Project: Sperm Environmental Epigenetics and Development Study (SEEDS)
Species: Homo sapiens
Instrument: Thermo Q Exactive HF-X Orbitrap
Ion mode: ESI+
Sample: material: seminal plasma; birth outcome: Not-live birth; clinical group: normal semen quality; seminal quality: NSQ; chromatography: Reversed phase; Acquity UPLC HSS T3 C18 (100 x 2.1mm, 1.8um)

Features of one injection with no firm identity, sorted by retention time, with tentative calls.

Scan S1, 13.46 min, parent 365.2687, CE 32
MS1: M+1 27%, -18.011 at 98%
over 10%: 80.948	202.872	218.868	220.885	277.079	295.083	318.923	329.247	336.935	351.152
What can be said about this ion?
The ion is C22H37O4+. This scan alone may not settle the call. Much of the strong signal is not assigned to this ion.

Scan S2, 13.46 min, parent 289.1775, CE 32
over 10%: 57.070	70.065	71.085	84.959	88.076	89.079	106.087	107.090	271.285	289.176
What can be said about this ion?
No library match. No confident formula. Small ions: 106.087 C4H12NO2+, 88.076 C4H10NO+, 71.085 C5H11+, 70.065 C4H8N+, 57.070 C4H9+. Possible markers: 70.065 (proline immonium). The spectrum may be mixed.

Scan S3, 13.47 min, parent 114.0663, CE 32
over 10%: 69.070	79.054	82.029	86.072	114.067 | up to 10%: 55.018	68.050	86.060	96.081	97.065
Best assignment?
The ion is C4H8N3O+. The spectrum may be mixed.

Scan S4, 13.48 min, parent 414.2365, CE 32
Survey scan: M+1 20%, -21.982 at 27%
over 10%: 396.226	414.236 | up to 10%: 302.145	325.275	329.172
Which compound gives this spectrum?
Likely formula C21H33N3O4 ([M+Na]+, ion C21H33N3NaO4+). Another ion of the same compound would help confirm this. Confidence 0.70.
Assigned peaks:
  414.236 = C21H33N3NaO4+ (precursor)
  396.226 = C21H31N3NaO3+ loss of H2O
  329.172 = C18H26NaO4+ loss of C3H7N3

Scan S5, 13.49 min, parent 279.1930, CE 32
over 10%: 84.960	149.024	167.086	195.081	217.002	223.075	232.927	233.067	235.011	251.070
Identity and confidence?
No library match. No confident formula. The spectrum may be mixed.

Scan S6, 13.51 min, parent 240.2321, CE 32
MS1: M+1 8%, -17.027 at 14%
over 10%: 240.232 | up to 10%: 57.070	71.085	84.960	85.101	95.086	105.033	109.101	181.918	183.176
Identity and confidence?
The ion is C15H30NO+. May be an in-source fragment.

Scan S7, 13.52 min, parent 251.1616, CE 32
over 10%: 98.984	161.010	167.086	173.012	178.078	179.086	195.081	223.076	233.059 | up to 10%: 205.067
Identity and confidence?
The ion is C13H24NaO3+. Another ion of the same compound would help confirm this. Much of the strong signal is not assigned to this ion. The spectrum may be mixed.

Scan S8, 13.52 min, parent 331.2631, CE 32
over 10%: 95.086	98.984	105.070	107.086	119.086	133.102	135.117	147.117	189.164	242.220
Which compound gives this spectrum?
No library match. No confident formula. Small ions: 147.117 C11H15+, 135.117 C10H15+, 133.102 C10H13+, 119.086 C9H11+, 107.086 C8H11+, 105.070 C8H9+, 95.086 C7H11+. The spectrum may be mixed.

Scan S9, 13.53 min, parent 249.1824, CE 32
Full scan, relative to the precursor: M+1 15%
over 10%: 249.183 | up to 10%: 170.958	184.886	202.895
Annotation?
Reads as inorganic or metal-containing ion. This scan alone may not settle the call. Confidence 0.78.

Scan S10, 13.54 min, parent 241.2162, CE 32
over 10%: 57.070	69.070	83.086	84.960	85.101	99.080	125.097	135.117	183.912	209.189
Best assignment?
Likely formula C15H28O2 ([M+H]+, ion C15H29O2+). Confidence 0.93. The spectrum may be mixed.
Assigned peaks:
  125.097 = C8H13O+
  99.080 = C6H11O+
  85.101 = C6H13+
  83.086 = C6H11+
  69.070 = C5H9+
  57.070 = C4H9+

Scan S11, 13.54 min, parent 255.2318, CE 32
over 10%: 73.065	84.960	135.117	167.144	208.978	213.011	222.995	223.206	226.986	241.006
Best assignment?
The ion is C16H31O2+. This scan alone may not settle the call. Much of the strong signal is not assigned to this ion. The spectrum may be mixed.

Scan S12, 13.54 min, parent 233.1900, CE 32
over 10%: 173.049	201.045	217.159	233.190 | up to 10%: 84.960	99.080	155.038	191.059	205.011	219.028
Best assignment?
Ion formula probably C16H25O+. This spectrum alone may not be enough to confirm it. The spectrum may be mixed.

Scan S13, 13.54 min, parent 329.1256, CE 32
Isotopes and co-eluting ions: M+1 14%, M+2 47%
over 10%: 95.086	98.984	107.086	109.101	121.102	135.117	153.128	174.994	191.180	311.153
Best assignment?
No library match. No confident formula. Small ions: 153.128 C10H17O+, 135.117 C10H15+, 121.102 C9H13+, 109.101 C8H13+, 107.086 C8H11+, 95.086 C7H11+.

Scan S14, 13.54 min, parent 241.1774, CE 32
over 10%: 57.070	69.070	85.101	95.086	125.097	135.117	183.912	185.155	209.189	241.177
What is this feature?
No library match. No confident formula. Small ions: 85.101 C6H13+, 57.070 C4H9+. The spectrum may be mixed.

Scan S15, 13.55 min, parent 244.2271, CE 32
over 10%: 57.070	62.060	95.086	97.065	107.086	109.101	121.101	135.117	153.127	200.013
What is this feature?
Ion formula probably C14H30NO2+. Confidence 0.74. The spectrum may be mixed.
Assigned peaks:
  121.101 = C9H13+
  109.101 = C8H13+
  107.086 = C8H11+
  97.065 = C6H9O+
  95.086 = C7H11+
  57.070 = C4H9+
